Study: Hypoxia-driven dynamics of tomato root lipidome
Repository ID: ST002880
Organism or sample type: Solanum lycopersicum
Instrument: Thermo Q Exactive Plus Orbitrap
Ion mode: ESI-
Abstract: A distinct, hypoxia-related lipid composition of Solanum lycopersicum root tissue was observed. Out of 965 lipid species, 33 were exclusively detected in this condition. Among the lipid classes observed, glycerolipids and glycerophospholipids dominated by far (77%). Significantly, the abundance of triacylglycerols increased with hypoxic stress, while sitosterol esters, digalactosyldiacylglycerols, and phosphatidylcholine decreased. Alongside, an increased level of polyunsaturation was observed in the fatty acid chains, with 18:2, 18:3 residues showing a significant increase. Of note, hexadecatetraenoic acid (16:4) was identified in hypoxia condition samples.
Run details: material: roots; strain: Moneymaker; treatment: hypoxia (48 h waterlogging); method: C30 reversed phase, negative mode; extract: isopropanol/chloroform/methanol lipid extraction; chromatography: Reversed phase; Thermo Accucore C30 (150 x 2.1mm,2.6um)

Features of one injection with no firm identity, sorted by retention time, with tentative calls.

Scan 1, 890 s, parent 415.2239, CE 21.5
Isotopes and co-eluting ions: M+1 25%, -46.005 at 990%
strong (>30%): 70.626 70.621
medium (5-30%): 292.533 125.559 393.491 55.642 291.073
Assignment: Best ion formula, uncertain: C23H31N2O5-. This scan alone may not settle the call. Some main peaks are unassigned, so the spectrum may be mixed.

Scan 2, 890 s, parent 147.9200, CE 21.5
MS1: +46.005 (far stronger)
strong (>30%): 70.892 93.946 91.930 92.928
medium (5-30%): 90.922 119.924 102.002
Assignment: Reads as inorganic or metal-containing ion. Confidence 0.80.

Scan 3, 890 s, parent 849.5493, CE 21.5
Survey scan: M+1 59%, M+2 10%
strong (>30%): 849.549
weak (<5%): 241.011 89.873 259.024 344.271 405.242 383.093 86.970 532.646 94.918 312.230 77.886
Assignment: Tentatively the lipid PI 35:1 (C44H83O13P, [M-H]-). Confidence 0.63.
Assigned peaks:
241.011: C6H10O8P-
259.024: C13H7O6-
344.271: C23H36O2-•
849.549: precursor

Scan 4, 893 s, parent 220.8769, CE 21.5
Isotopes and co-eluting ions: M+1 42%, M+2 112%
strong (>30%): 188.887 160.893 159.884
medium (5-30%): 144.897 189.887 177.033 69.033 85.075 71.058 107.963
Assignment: Reads as inorganic or metal-containing ion. Confidence 0.80.

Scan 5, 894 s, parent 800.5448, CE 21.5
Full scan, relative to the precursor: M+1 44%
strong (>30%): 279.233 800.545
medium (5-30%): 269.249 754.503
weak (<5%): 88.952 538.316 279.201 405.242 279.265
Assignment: Likely the lipid PS 37:2 (C43H80NO10P, [M-H]-). Confidence 0.81.
Assigned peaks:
269.249: C17H33O2-
279.233: C18H31O2-
754.503: C41H73NO9P- (loss of C2H6O)
800.545: precursor

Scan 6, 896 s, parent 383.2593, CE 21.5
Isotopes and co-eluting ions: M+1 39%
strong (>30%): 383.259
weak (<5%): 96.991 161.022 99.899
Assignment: Best ion formula, uncertain: C25H35O3-. This scan alone may not settle the call.

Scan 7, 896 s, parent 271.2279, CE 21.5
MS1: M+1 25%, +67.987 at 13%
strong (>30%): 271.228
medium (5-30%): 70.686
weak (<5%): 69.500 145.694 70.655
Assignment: Best ion formula, uncertain: C16H31O3-. This scan alone may not settle the call.

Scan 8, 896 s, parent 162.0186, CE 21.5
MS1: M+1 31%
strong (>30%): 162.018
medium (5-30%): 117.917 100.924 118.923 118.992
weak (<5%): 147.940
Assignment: Reads as inorganic or metal-containing ion. Confidence 0.65.

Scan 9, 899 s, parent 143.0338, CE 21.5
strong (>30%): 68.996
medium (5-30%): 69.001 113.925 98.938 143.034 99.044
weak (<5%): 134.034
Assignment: Reads as inorganic or metal-containing ion. This scan alone may not settle the call. Confidence 0.78. The spectrum may be mixed.

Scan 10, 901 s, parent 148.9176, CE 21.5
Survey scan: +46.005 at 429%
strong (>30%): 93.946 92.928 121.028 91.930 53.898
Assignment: Reads as inorganic or metal-containing ion. Confidence 0.65.

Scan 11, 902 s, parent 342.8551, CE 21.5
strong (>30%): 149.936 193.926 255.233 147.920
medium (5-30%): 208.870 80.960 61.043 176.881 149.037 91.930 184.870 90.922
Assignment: Reads as inorganic or metal-containing ion. Confidence 0.80.

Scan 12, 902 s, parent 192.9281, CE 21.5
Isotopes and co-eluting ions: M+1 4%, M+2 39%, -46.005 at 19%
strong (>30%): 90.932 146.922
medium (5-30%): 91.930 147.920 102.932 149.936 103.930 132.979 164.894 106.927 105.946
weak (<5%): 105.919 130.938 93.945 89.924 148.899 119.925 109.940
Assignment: Reads as inorganic or metal-containing ion. Confidence 0.80.

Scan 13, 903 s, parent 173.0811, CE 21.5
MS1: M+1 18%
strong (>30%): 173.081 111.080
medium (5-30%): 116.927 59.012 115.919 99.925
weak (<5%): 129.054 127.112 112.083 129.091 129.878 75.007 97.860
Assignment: Reads as inorganic or metal-containing ion. This scan alone may not settle the call. Confidence 0.78.

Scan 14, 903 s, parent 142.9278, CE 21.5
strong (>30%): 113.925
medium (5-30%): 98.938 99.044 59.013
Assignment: Reads as inorganic or metal-containing ion. Confidence 0.80. The spectrum may be mixed.

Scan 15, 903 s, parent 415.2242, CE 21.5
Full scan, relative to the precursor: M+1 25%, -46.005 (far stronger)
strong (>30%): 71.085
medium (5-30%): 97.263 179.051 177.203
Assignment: Best ion formula, uncertain: C23H31N2O5-. This scan alone may not settle the call. Some main peaks are unassigned, so the spectrum may be mixed.
